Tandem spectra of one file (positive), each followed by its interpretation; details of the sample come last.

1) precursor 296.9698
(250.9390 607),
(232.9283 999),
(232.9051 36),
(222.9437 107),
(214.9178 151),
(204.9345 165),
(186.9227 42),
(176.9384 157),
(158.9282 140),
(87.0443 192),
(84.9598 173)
Likely inorganic or metal-containing ion. (p = 0.80). Retention 110 s.

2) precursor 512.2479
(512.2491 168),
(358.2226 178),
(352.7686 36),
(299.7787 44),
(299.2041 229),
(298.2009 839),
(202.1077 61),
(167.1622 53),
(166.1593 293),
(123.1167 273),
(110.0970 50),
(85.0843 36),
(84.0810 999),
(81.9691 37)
By mass alone: 166.1593 C11H20N+, 123.1167 C9H15+, 110.0970 C7H12N+, 84.0810 C5H10N+. Commonly read as 84.0810 (lysine or pipecolate immonium), though other structures fit. No confident formula. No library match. Retention 125 s.

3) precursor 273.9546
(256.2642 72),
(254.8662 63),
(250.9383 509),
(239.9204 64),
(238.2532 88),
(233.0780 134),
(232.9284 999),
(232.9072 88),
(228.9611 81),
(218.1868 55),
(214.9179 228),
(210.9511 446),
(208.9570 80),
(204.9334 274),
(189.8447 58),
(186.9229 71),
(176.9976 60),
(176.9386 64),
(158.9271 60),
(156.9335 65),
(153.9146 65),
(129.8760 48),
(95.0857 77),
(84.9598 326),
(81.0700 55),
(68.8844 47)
Likely inorganic or metal-containing ion. (p = 0.80). Retention 152 s.

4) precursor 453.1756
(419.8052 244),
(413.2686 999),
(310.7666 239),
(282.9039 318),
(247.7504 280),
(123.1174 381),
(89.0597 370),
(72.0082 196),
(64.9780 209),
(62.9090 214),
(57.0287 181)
By mass alone: 123.1174 C9H15+, 89.0597 C4H9O2+, 72.0082 C2H2NO2+. Commonly read as 89.0597 (polyethylene glycol unit), though other structures fit. No confident formula. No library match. Retention 214 s.

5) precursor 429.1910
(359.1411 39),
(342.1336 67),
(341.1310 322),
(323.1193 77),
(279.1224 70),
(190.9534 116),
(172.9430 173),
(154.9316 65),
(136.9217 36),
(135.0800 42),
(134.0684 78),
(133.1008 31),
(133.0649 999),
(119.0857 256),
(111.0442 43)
Tentative composition C24H29O7+. This ion alone may not settle the call. (p = 0.72). Retention 234 s.
Peak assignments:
- 111.0442 C6H7O2+
- 119.0857 C9H11+
- 133.0649 C9H9O+
- 135.0800 C9H11O+
- 279.1224 C15H19O5+ (loss of C9H10O2)

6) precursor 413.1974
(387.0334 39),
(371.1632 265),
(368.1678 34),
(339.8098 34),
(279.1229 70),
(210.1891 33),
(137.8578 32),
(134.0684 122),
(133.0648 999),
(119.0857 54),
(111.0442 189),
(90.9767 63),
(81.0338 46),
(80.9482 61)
By mass alone: 119.0857 C9H11+, 111.0442 C6H7O2+. Formula candidates: C25H25N4O2+ 0.24. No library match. Retention 248 s.

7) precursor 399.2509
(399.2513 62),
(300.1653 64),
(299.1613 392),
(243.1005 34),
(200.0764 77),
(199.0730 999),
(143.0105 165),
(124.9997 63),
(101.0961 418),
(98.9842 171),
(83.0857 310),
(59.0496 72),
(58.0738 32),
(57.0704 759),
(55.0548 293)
Likely Tri(butoxyethyl)phosphate, CCCCOCCOP(=O)(OCCOCCCC)OCCOCCCC (C18H39O7P, [M+H]+). Class: Organic phosphoric acids and derivatives. (p = 0.86). Retention 259 s.
Peak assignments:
- 55.0548 C4H7+
- 57.0704 C4H9+
- 59.0496 C3H7O+
- 83.0857 C6H11+
- 98.9842 H4O4P+
- 101.0961 C6H13O+
- 124.9997 C2H6O4P+
- 143.0105 C2H8O5P+
- 199.0730 C6H16O5P+
- 299.1613 C12H28O6P+ (loss of C6H12O)
- 399.2513 C18H40O7P+ precursor
Chance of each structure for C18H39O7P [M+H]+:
- 86% Tri(butoxyethyl)phosphate, CCCCOCCOP(=O)(OCCOCCCC)OCCOCCCC
- 14% something else

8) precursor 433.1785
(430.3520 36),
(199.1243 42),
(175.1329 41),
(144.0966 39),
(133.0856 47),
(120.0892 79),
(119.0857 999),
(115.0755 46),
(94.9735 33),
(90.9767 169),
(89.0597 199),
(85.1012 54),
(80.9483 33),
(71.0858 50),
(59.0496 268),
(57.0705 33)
By mass alone: 119.0857 C9H11+, 89.0597 C4H9O2+, 85.1012 C6H13+, 71.0858 C5H11+, 59.0496 C3H7O+. Commonly read as 89.0597 (polyethylene glycol unit), though other structures fit. No confident formula. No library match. Retention 260 s.

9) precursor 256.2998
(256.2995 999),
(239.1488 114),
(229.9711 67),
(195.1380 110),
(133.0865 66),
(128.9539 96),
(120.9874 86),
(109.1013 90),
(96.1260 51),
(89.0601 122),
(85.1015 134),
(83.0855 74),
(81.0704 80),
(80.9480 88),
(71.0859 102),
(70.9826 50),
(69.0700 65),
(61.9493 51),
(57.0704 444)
Ion formula C17H38N+; adduct and structure open. This scan alone may not settle the call. Retention 271 s.

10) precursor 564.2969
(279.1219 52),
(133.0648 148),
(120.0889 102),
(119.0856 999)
Tentative composition C33H42NO7+. (p = 0.60). Retention 287 s.
Peak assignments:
- 119.0856 C9H11+
- 133.0648 C9H9O+
- 279.1219 C15H19O5+

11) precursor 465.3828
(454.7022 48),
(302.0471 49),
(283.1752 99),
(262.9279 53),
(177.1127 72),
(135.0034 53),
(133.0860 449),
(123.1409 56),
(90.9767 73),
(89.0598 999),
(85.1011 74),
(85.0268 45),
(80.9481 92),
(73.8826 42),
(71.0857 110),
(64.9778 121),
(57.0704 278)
By mass alone: 133.0860 C6H13O3+, 89.0598 C4H9O2+, 85.1011 C6H13+, 71.0857 C5H11+, 57.0704 C4H9+. Commonly read as 133.0860 (polyethylene glycol unit), 89.0598 (polyethylene glycol unit), though other structures fit. No confident formula. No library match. Retention 289 s.

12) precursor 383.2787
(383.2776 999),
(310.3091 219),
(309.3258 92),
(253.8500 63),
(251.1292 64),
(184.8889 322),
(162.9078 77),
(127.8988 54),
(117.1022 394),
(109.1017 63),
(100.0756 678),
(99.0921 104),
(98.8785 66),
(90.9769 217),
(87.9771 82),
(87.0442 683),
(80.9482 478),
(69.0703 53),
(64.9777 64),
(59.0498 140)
By mass alone: 117.1022 C5H13N2O+, 109.1017 C8H13+, 99.0921 C5H11N2+, 87.0442 C4H7O2+, 69.0703 C5H9+, 59.0498 C3H7O+. No confident formula. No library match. Retention 314 s.

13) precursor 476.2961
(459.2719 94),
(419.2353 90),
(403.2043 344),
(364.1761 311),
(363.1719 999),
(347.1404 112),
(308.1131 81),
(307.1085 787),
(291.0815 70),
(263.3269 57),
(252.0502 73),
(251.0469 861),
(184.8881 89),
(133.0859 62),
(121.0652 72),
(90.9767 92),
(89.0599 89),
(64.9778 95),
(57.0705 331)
By mass alone: 121.0652 C8H9O+, 89.0599 C4H9O2+, 57.0705 C4H9+. No confident formula. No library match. Retention 323 s.

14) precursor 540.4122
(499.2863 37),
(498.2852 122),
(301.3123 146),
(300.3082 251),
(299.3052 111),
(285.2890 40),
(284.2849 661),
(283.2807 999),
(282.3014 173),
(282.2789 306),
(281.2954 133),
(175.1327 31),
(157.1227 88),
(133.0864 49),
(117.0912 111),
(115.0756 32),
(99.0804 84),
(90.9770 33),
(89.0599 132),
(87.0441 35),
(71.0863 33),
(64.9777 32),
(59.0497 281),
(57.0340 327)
By mass alone: 157.1227 C9H17O2+, 117.0912 C6H13O2+, 89.0599 C4H9O2+, 59.0497 C3H7O+, 57.0340 C3H5O+. No confident formula. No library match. Retention 327 s.

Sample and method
Mass spectrometer: Q Exactive
Sample: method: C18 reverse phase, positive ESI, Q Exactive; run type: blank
